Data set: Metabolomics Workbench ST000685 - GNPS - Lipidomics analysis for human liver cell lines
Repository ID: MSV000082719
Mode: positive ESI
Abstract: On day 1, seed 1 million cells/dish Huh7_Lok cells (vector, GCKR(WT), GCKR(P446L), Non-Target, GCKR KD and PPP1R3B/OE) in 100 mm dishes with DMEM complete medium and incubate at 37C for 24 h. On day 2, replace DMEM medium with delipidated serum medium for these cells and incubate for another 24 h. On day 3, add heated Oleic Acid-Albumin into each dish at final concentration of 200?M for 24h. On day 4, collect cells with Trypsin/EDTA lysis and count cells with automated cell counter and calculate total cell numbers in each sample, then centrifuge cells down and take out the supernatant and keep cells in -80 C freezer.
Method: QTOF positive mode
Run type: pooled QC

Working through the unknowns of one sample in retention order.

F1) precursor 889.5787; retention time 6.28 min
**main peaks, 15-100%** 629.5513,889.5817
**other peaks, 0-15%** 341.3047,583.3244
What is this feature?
Likely formula C47H85O13P ([M+H]+, ion C47H86O13P+). (p = 0.82).
Assigned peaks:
- 889.5817 C47H86O13P+ precursor
- 629.5513 C41H73O4+
- 341.3047 C21H41O3+

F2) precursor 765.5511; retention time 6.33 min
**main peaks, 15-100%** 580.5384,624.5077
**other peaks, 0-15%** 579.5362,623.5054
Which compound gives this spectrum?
Best ion formula, uncertain: C40H79NO10P+. The selected precursor is its M+1 isotope peak. (p = 0.61)

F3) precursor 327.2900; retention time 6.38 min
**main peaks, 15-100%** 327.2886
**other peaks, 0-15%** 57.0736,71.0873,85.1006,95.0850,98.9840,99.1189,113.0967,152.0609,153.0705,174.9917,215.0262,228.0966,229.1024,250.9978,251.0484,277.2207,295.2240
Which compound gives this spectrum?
Fragments with one fitting formula: 113.0967 C7H13O+, 95.0850 C7H11+, 85.1006 C6H13+. No formula scored well. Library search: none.

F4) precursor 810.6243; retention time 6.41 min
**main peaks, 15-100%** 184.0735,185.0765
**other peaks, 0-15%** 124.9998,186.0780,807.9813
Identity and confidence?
Best ion formula, uncertain: C47H87NO7P+. The selected precursor is its M+2 isotope peak. (p = 0.52)

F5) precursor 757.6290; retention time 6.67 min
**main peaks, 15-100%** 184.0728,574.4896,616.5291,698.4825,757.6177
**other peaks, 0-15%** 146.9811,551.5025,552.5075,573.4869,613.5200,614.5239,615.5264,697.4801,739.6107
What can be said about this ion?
Probably SM 38:2;O2, C43H85N2O6P, as [M+H]+. (p = 0.77).
Assigned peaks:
- 757.6177 C43H86N2O6P+ precursor
- 614.5239 C36H73NO4P+
- 184.0728 C5H15NO4P+

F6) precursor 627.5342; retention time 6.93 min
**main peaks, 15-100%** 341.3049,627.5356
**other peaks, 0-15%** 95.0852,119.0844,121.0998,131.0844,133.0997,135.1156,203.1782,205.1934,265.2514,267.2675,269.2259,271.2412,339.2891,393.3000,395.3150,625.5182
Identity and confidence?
Best ion formula, uncertain: C41H71O4+.
Assigned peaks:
- 627.5356 C41H71O4+ precursor
- 395.3150 C24H43O4+
- 341.3049 C21H41O3+
- 339.2891 C21H39O3+
- 271.2412 C20H31+
- 269.2259 C20H29+
- 267.2675 C18H35O+
- 265.2514 C18H33O+
- 203.1782 C15H23+
- 119.0844 C9H11+
- 95.0852 C7H11+

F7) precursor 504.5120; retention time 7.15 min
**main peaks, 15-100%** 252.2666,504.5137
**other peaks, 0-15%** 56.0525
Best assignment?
Ranked ion formulas (unconfirmed): C34H66NO+ 0.43. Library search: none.

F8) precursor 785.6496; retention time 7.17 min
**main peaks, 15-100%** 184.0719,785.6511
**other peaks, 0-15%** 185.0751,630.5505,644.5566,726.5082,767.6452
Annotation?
Probably SM 40:2;O2, C45H89N2O6P, as [M+H]+. (p = 0.89).
Assigned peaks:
- 785.6511 C45H90N2O6P+ precursor
- 184.0719 C5H15NO4P+

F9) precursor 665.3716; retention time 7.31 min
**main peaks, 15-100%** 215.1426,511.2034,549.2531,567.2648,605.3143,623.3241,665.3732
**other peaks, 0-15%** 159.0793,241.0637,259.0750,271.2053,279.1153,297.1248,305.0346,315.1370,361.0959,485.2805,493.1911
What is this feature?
Mass differences fit C3H6 to 623.3241. Ranked ion formulas (unconfirmed): C36H59O7P2+ 0.19. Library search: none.

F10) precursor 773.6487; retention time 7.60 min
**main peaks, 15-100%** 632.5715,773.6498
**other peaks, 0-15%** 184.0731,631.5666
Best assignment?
Probably SM 39:1;O2, C44H89N2O6P, as [M+H]+. A better scan would help confirm this. (p = 0.76).
Assigned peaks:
- 773.6498 C44H90N2O6P+ precursor
- 632.5715 C37H79NO4P+
- 184.0731 C5H15NO4P+

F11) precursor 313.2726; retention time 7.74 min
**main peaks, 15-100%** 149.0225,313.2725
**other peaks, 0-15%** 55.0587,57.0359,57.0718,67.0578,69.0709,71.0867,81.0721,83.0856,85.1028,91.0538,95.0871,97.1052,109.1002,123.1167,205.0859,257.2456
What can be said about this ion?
Fragments with one fitting formula: 123.1167 C9H15+, 109.1002 C8H13+, 91.0538 C7H7+. No formula scored well. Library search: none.

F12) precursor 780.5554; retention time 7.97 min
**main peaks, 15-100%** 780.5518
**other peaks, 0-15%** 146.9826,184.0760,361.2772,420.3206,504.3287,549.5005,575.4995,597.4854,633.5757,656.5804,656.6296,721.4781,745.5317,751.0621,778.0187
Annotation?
Best ion formula, uncertain: C44H79NO8P+. A better scan would help confirm this. (p = 0.74).
Assigned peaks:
- 780.5518 C44H79NO8P+ precursor
- 721.4781 C41H70O8P+ (C3H9N lost)
- 575.4995 C37H67O4+
- 420.3206 C22H47NO4P+
- 361.2772 C26H35N+•
- 184.0760 C12H10NO+

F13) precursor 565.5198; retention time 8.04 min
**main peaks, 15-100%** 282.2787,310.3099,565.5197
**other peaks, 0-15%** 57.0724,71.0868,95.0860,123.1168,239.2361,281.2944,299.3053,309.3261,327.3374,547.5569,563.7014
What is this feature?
Best ion formula, uncertain: C36H69O4+. This spectrum alone may not be enough to confirm it.

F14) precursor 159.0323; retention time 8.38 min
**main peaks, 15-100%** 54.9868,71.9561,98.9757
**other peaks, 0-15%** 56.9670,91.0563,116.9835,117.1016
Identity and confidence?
Likely inorganic or metal-containing ion. (p = 0.80)

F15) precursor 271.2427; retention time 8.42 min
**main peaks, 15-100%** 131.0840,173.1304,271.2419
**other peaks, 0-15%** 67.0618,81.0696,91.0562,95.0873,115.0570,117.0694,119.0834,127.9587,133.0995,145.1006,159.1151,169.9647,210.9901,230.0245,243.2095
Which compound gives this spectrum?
Ion formula C20H31+; adduct and structure open. This ion alone may not settle the call.

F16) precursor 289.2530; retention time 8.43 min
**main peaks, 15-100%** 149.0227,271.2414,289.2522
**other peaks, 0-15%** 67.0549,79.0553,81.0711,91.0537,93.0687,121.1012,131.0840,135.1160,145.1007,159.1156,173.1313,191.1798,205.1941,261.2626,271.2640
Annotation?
A weak lead: FA 20:3, C20H34O2, [M+H-H2O]+. (p = 0.51).
Assigned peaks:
- 289.2522 C20H33O+ precursor
- 271.2414 C20H31+ (H2O lost)
- 205.1941 C15H25+ (C5H8O lost)
- 191.1798 C14H23+ (C6H10O lost)
- 173.1313 C13H17+
- 145.1007 C11H13+
- 135.1160 C10H15+
- 121.1012 C9H13+
- 91.0537 C7H7+
- 67.0549 C5H7+

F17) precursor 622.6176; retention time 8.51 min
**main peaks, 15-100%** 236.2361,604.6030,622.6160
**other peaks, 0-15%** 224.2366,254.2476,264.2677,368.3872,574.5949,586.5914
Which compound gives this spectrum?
Probably Cer 40:1;O2, C40H79NO3, as [M+H]+. (p = 0.70).
Assigned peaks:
- 622.6160 C40H80NO3+ precursor
- 604.6030 C40H78NO2+ (H2O lost)
- 586.5914 C40H76NO+ (2 H2O lost)
- 264.2677 C18H34N+
- 254.2476 C16H32NO+
- 236.2361 C16H30N+

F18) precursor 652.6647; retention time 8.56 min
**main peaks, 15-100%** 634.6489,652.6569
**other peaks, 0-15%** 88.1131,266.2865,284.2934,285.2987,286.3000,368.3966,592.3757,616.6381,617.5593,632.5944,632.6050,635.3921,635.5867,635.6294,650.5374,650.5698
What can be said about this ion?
Ranked ion formulas (unconfirmed): C42H86NO3+ 0.33. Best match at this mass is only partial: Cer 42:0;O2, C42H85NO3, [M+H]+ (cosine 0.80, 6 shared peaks).

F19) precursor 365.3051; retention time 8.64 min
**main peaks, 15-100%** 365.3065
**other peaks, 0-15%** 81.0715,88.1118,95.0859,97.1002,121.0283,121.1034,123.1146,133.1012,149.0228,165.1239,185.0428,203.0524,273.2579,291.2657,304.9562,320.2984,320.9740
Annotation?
Best ion formula, uncertain: C23H41O3+.

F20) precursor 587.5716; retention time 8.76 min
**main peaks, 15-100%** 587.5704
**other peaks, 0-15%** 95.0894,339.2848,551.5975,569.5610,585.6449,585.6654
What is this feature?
Likely inorganic or metal-containing ion. (p = 0.65)

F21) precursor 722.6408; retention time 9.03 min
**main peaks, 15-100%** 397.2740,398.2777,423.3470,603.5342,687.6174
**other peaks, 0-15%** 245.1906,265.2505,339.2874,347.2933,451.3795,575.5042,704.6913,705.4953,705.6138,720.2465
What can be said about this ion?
Ranked ion formulas (unconfirmed): C43H84N3O5+ 0.34. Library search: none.

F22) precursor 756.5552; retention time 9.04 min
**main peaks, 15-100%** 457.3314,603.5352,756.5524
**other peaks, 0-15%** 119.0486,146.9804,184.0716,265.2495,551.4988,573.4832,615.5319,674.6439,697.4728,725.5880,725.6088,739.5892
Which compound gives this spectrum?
Best ion formula, uncertain: C42H79NO8P+. (p = 0.58).
Assigned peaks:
- 756.5524 C42H79NO8P+ precursor
- 603.5352 C39H71O4+
- 119.0486 C8H7O+

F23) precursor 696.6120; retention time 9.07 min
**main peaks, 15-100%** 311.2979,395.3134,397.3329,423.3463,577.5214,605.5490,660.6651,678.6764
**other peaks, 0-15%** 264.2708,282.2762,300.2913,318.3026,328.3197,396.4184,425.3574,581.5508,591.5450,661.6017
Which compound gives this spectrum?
Best ion formula, uncertain: C42H82NO6+. (p = 0.78).
Assigned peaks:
- 605.5490 C39H73O4+ (C3H9NO2 lost)
- 581.5508 C37H73O4+
- 423.3463 C26H47O4+
- 397.3329 C24H45O4+
- 396.4184 C26H54NO+
- 395.3134 C24H43O4+
- 328.3197 C20H42NO2+

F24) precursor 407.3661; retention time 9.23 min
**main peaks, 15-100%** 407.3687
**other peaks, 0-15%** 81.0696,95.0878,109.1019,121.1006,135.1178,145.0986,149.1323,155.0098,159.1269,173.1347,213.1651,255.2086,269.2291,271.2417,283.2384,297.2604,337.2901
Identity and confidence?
Fragments with one fitting formula: 149.1323 C11H17+, 121.1006 C9H13+, 109.1019 C8H13+, 81.0696 C6H9+. No formula scored well. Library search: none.

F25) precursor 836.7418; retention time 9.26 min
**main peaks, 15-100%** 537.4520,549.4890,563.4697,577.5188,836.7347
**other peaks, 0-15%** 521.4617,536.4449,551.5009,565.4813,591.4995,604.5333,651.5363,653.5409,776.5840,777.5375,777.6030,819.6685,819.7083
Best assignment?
Likely formula C51H94O7 ([M+NH4]+, ion C51H98NO7+). (p = 0.96).
Assigned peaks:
- 836.7347 C51H98NO7+ precursor
- 819.7083 C51H95O7+ (NH3 lost)
- 591.4995 C37H67O5+
- 577.5188 C37H69O4+
- 565.4813 C35H65O5+
- 563.4697 C35H63O5+
- 551.5009 C35H67O4+
- 549.4890 C35H65O4+
- 537.4520 C33H61O5+
